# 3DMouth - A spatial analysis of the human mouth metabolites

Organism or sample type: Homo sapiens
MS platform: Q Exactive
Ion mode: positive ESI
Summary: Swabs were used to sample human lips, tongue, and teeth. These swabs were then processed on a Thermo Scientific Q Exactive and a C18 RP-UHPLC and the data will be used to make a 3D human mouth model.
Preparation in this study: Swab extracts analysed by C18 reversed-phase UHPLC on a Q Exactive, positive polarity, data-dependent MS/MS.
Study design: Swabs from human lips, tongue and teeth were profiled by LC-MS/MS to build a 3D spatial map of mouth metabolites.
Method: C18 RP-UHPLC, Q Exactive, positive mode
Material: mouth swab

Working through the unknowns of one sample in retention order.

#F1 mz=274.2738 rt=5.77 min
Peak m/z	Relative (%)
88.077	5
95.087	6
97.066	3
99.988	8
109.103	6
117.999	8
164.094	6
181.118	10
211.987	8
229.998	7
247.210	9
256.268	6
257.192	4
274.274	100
Ion formula C16H36NO2+; adduct and structure open.

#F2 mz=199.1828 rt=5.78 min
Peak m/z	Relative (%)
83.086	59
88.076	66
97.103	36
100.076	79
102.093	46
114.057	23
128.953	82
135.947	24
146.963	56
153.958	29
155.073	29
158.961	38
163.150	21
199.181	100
Fragments with one fitting formula: 102.093 C5H12NO+, 97.103 C7H13+, 88.076 C4H10NO+, 83.086 C6H11+. No formula scored well. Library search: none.

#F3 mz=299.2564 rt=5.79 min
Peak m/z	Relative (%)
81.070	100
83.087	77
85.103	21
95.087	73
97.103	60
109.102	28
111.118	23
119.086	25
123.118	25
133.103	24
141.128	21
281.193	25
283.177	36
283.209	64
Fragment formulas: 95.087 C7H11+, 83.087 C6H11+, 81.070 C6H9+. Best ion formula, uncertain: C18H35O3+. Confidence 0.86.
Possible structures for C18H34O3 [M+H]+ (probability): 0.10 FA 18:1+1O, CCCCCCCCC1OC1CCCCCCCC(=O)O; 0.90 none of these

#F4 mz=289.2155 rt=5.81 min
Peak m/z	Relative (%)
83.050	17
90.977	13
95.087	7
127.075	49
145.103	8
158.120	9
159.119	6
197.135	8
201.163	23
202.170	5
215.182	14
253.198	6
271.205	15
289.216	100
Ion formula C19H29O2+; adduct and structure open.

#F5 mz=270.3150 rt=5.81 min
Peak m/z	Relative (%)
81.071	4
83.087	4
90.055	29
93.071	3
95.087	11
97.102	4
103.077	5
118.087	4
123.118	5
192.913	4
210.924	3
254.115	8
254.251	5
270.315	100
Best ion formula, uncertain: C18H40N+.

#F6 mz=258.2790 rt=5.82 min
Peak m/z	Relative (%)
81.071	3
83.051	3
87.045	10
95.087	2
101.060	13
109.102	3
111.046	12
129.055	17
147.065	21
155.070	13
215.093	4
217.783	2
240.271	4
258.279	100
No formula scored well. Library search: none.

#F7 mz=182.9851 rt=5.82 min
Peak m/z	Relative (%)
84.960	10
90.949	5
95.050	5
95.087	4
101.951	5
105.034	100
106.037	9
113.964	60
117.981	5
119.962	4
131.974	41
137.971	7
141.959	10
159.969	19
Reads as inorganic or metal-containing ion. Confidence 0.80.

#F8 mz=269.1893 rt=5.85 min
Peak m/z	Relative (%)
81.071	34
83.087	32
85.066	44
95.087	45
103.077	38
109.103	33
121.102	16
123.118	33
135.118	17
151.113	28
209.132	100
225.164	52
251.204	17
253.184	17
Fragments with one fitting formula: 151.113 C10H15O+, 135.118 C10H15+, 123.118 C9H15+, 121.102 C9H13+, 109.103 C8H13+, 81.071 C6H9+. No formula scored well. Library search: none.

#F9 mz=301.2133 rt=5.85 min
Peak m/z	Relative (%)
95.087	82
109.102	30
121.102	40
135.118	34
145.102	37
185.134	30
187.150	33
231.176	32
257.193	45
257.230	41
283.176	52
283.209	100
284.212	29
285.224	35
Fragments with one fitting formula: 135.118 C10H15+, 121.102 C9H13+, 109.102 C8H13+, 95.087 C7H11+. No formula scored well. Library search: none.

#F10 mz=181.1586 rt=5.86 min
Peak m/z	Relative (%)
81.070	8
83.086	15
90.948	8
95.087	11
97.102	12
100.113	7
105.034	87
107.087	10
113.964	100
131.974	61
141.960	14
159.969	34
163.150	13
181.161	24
Ion formula C12H21O+; adduct and structure open. This scan alone may not settle the call. Much of the strong signal is not assigned to this ion.

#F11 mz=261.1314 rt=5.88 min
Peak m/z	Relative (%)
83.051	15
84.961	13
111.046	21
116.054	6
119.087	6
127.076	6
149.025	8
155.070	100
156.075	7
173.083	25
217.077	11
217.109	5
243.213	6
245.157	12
Best ion formula, uncertain: C12H21O6+. May be an in-source fragment. Confidence 0.88.

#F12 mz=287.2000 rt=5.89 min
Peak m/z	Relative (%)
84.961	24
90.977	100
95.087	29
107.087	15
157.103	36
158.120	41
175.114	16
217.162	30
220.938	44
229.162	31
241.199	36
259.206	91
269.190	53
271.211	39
Precursor loses H2O to 269.190, CO to 259.206. Fragments with one fitting formula: 107.087 C8H11+. No formula scored well. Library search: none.

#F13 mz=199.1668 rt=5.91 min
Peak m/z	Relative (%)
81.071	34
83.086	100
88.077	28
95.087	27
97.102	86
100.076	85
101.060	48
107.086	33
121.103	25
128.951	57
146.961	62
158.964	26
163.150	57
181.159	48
No formula scored well. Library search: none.

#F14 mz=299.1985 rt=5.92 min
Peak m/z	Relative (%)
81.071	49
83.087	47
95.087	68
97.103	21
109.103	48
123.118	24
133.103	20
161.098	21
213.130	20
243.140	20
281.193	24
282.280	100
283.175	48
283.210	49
Fragments with one fitting formula: 133.103 C10H13+, 123.118 C9H15+, 109.103 C8H13+, 97.103 C7H13+, 95.087 C7H11+, 83.087 C6H11+, 81.071 C6H9+. No formula scored well. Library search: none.

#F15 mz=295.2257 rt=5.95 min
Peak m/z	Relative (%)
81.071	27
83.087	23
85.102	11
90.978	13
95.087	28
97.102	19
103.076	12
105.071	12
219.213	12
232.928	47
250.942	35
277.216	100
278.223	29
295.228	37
Precursor loses H2O to 277.216. Peaks explained: 277.216 C18H29O2+, 103.076 C5H11O2+, 97.102 C7H13+, 95.087 C7H11+, 83.087 C6H11+, 81.071 C6H9+. C18H31O3+; most likely C18H30O3 as [M+H]+. No structure assigned. Confidence 0.77.

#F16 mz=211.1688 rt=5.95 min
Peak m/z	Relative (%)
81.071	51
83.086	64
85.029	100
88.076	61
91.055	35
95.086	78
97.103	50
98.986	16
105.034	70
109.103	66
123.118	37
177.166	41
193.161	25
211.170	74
C13H23O2+; most likely C13H22O2 as [M+H]+. No structure assigned. Confidence 0.78.

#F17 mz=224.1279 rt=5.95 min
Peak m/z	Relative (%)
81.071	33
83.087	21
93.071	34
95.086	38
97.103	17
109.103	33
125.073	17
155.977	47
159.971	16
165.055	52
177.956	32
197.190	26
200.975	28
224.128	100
Precursor loses C3H9N to 165.055, C5H7NO3 to 95.086. Best ion formula, uncertain: C12H18NO3+.

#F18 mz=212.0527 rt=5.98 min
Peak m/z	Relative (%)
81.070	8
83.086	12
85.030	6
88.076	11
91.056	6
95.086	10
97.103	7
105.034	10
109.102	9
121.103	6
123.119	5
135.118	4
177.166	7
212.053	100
Fragments with one fitting formula: 88.076 C4H10NO+, 85.030 C4H5O2+. No formula scored well. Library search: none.

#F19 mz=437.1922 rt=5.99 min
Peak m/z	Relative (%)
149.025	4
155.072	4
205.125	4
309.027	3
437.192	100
Best ion formula, uncertain: C24H30NaO6+. This scan alone may not settle the call.

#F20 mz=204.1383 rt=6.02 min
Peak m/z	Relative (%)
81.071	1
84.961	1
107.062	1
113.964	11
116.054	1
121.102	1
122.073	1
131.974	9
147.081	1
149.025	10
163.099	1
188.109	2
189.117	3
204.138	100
Fragments with one fitting formula: 121.102 C9H13+. No formula scored well. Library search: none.

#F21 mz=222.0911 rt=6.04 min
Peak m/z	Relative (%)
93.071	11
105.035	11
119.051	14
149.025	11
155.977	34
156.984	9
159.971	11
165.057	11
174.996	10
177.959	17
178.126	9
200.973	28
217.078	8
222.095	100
Likely iron adduct ion: FeC8H22O3+. Confidence 0.62.

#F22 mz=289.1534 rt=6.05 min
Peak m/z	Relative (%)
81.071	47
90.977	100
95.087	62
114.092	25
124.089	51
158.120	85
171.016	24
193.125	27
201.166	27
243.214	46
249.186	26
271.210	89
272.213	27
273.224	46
Best ion formula, uncertain: C16H21N2O3+. The call may need more than this one scan.

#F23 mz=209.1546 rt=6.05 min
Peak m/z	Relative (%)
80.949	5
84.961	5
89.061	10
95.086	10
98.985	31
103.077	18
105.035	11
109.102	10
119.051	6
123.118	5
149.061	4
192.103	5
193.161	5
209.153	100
Best ion formula, uncertain: C13H21O2+. The call may need more than this one scan.

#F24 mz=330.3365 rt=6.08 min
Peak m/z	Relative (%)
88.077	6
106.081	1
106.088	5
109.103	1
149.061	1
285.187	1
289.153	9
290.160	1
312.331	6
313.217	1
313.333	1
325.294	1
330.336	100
C20H44NO2+; most likely C20H40O2 as [M+NH4]+. No structure assigned.

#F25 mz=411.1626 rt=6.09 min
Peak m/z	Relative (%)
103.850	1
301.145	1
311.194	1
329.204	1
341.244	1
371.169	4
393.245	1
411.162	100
Best ion formula, uncertain: C18H28NaO9+. Another ion of the same compound would help confirm this.

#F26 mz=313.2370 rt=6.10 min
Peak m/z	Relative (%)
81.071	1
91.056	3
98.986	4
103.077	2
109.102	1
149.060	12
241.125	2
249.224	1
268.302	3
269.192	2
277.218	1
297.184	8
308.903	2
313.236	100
Precursor loses 2 H2O to 277.218. Fragments with one fitting formula: 109.102 C8H13+, 103.077 C5H11O2+, 91.056 C7H7+. No formula scored well. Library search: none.

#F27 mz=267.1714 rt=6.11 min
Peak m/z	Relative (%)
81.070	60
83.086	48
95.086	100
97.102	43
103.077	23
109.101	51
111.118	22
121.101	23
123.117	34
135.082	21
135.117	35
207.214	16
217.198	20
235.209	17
Fragments with one fitting formula: 135.117 C10H15+, 123.117 C9H15+, 121.101 C9H13+, 109.101 C8H13+, 97.102 C7H13+, 95.086 C7H11+, 83.086 C6H11+, 81.070 C6H9+. Candidate ion formulas, none certain: C12H28O4P+ 0.46. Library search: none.

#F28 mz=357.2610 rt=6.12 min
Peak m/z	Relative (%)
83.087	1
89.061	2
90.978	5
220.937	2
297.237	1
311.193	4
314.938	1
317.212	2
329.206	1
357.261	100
Ion formula C18H38NaO5+; adduct and structure open. Another ion of the same compound would help confirm this.

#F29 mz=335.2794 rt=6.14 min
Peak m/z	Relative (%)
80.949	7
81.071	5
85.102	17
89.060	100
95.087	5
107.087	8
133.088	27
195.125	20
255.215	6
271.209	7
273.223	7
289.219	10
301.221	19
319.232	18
[M+H]+ of C18H38O5; a weak lead is 2-[2-[2-(2-decoxyethoxy)ethoxy]ethoxy]ethanol, CCCCCCCCCCOCCOCCOCCOCCO or something close to it. Class: Organooxygen compounds. This scan alone may not settle the call. Confidence 0.51.
Possible structures for C18H38O5 [M+H]+ (probability): 0.51 2-[2-[2-(2-decoxyethoxy)ethoxy]ethoxy]ethanol, CCCCCCCCCCOCCOCCOCCOCCO; 0.05 2-[2-[2-[2-(3-methylnonoxy)ethoxy]ethoxy]ethoxy]ethanol, CCCCCCC(C)CCOCCOCCOCCOCCO; 0.03 2-[2-[2-[2-(2-methylnonoxy)ethoxy]ethoxy]ethoxy]ethanol, CCCCCCCC(C)COCCOCCOCCOCCO; 0.41 none of these
